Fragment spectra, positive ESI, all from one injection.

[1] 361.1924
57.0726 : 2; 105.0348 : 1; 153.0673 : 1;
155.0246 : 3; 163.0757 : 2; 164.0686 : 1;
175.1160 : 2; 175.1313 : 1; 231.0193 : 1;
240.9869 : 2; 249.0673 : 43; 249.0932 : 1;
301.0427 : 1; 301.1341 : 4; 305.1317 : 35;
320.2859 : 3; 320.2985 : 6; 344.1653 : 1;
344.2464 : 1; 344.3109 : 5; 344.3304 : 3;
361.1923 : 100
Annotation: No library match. Ranked ion formulas (unconfirmed): C20H26FN2O3+, score 0.27. Losses from the precursor: C4H8 to 305.1317. Observed at 4.7 min.

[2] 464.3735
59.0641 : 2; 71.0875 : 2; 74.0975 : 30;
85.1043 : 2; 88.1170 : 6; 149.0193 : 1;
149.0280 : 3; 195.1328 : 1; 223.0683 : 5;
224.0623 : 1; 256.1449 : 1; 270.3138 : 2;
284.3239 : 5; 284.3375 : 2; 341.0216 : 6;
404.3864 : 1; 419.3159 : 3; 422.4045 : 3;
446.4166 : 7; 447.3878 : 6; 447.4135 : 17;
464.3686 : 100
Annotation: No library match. No formula scored well. Losses from the precursor: C2H7N to 419.3159. Low-mass fragments fit 74.0975 C4H12N+. Observed at 4.4 min.

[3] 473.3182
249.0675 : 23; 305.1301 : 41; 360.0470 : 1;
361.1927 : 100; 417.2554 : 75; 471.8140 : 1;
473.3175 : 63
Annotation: Ion formula probably C29H46O3P+. Observed at 4.6 min.
Structure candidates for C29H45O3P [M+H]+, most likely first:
- CC(C)(C)c1ccc(OP(C)(=O)Oc2ccc(C(C)(C)C)cc2C(C)(C)C)c(C(C)(C)C)c1, p=0.30
- bis(2,4-ditert-butylphenyl) methyl phosphite, COP(Oc1ccc(C(C)(C)C)cc1C(C)(C)C)Oc1ccc(C(C)(C)C)cc1C(C)(C)C, p=0.11
- Cc1cc(C(C)(C)C)c(OP(O)Oc2ccc(C(C)(C)C)cc2C(C)(C)C)c(C(C)(C)C)c1, p=0.04
- Cc1cc(C(C)(C)C)cc(C(C)(C)C)c1OP(O)Oc1ccc(C(C)(C)C)cc1C(C)(C)C, p=0.03
- not listed, p=0.52
Peaks:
- 249.0675 = C13H14O3P+
- 305.1301 = C17H22O3P+
- 361.1927 = C21H30O3P+
- 417.2554 = C25H38O3P+ (loss of C4H8)
- 473.3175 = C29H46O3P+ (precursor)

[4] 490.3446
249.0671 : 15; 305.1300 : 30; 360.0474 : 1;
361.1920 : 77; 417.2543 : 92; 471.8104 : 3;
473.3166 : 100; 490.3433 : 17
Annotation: Ion formula probably C29H49NO3P+. Observed at 4.6 min.
Structure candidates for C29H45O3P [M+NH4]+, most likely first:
- bis(2,4-ditert-butylphenyl) methyl phosphite, COP(Oc1ccc(C(C)(C)C)cc1C(C)(C)C)Oc1ccc(C(C)(C)C)cc1C(C)(C)C, p=0.30
- CC(C)(C)c1ccc(OP(C)(=O)Oc2ccc(C(C)(C)C)cc2C(C)(C)C)c(C(C)(C)C)c1, p=0.11
- not listed, p=0.59
Peaks:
- 249.0671 = C13H14O3P+
- 305.1300 = C17H22O3P+
- 361.1920 = C21H30O3P+
- 417.2543 = C25H38O3P+ (loss of C4H11N)
- 473.3166 = C29H46O3P+ (loss of NH3)
- 490.3433 = C29H49NO3P+ (precursor)

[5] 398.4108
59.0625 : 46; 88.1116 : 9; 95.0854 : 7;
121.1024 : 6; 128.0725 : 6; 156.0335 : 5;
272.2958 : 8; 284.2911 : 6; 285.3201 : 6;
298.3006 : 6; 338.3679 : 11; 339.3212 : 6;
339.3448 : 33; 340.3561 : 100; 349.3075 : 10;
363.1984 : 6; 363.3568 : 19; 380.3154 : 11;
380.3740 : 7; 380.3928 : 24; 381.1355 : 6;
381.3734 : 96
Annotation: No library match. No formula scored well. Low-mass fragments fit 95.0854 C7H11+, 88.1116 C5H14N+. Observed at 4.4 min.

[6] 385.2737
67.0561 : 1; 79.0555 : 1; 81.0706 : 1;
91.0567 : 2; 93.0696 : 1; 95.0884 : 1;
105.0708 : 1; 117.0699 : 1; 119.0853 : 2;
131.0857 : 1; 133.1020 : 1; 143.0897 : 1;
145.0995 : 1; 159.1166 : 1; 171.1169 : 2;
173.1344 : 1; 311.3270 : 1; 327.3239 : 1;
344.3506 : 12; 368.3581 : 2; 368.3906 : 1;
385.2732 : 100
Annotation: Ion formula probably C25H37O3+. This scan alone may not settle the call. Observed at 4.5 min.

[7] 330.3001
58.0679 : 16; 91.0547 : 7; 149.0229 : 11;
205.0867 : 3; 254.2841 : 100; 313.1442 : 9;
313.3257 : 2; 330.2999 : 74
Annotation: Ion formula probably C19H40NO3+. Observed at 4.5 min.
Peaks:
- 91.0547 = C7H7+
- 254.2841 = C17H36N+ (loss of C2H4O3)
- 330.2999 = C19H40NO3+ (precursor)

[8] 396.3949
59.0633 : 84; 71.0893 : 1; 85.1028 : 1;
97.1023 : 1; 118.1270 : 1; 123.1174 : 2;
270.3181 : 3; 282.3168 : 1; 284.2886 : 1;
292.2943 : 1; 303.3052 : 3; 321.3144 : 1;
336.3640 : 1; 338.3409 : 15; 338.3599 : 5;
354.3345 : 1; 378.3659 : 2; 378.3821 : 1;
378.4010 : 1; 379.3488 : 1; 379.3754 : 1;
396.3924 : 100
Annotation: Ion formula probably C24H50N3O+. This ion alone may not settle the call. Observed at 4.5 min.

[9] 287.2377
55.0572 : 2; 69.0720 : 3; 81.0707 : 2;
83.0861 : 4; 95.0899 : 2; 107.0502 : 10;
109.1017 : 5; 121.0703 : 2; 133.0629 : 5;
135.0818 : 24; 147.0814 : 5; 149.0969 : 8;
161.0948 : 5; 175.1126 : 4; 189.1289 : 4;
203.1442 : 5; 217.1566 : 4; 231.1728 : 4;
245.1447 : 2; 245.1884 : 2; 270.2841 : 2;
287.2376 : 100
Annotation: Likely formula C20H30O ([M+H]+, ion C20H31O+). Observed at 4.5 min.
Peaks:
- 81.0707 = C6H9+
- 83.0861 = C6H11+
- 107.0502 = C7H7O+
- 109.1017 = C8H13+
- 147.0814 = C10H11O+
- 149.0969 = C10H13O+
- 161.0948 = C11H13O+
- 175.1126 = C12H15O+
- 203.1442 = C14H19O+ (loss of C6H12)
- 231.1728 = C16H23O+ (loss of C4H8)
- 245.1884 = C17H25O+ (loss of C3H6)
- 287.2376 = C20H31O+ (precursor)

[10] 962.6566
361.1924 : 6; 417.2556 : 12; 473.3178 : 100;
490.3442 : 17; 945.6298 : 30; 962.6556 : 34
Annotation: Ion formula probably C58H94NO6P2+. This ion alone may not settle the call. Observed at 4.6 min.
Peaks:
- 945.6298 = C58H91O6P2+ (loss of NH3)
- 962.6556 = C58H94NO6P2+ (precursor)

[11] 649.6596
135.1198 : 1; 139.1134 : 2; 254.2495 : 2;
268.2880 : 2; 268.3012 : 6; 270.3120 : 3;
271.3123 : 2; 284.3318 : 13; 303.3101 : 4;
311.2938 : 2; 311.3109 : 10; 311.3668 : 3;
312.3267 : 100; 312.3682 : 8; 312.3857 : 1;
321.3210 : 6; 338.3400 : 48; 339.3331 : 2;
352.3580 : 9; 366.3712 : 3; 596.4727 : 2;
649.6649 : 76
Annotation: Ion formula probably C42H85N2O2+. Observed at 4.5 min.
Peaks:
- 268.3012 = C18H38N+
- 284.3318 = C19H42N+
- 312.3267 = C20H42NO+
- 338.3400 = C22H44NO+
- 352.3580 = C23H46NO+
- 649.6649 = C42H85N2O2+ (precursor)

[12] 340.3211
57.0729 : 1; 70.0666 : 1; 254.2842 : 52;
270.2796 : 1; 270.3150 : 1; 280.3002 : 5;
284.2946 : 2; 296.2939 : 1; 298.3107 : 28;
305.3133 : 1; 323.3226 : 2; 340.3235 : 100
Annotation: Ion formula probably C21H42NO2+. Observed at 4.6 min.
Peaks:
- 254.2842 = C17H36N+ (loss of C4H6O2)
- 280.3002 = C19H38N+ (loss of C2H4O2)
- 298.3107 = C19H40NO+ (loss of C2H2O)
- 340.3235 = C21H42NO2+ (precursor)

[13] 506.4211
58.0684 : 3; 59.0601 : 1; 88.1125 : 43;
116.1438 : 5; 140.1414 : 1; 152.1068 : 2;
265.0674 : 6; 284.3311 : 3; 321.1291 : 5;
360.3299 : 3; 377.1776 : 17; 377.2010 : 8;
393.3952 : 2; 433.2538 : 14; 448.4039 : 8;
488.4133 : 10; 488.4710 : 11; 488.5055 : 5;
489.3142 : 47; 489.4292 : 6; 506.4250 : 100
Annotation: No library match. No formula scored well. Losses from the precursor: H2O to 488.4133. Low-mass fragments fit 116.1438 C7H18N+, 88.1125 C5H14N+. Observed at 4.5 min.

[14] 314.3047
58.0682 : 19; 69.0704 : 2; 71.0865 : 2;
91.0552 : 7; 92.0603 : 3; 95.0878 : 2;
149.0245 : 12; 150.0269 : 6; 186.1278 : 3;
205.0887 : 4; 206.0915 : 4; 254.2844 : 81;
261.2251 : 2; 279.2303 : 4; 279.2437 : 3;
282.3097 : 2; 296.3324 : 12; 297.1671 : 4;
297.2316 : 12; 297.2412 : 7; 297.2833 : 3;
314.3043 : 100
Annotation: Likely formula C19H39NO2 ([M+H]+, ion C19H40NO2+). Observed at 4.5 min.
Peaks:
- 91.0552 = C7H7+
- 254.2844 = C17H36N+ (loss of C2H4O2)
- 314.3043 = C19H40NO2+ (precursor)

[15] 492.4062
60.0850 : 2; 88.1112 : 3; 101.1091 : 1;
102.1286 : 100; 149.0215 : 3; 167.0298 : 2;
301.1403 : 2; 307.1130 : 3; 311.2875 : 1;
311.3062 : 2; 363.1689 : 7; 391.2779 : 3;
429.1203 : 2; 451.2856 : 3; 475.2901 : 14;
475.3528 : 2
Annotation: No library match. Ranked ion formulas (unconfirmed): C30H54NO4+, score 0.22. Low-mass fragments fit 102.1286 C6H16N+. Observed at 4.4 min.

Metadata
Species: Mus musculus
Strain: C57BL/6
Time: 24 weeks of age
Treatment: control diet
Material: dorsal root ganglia
Project: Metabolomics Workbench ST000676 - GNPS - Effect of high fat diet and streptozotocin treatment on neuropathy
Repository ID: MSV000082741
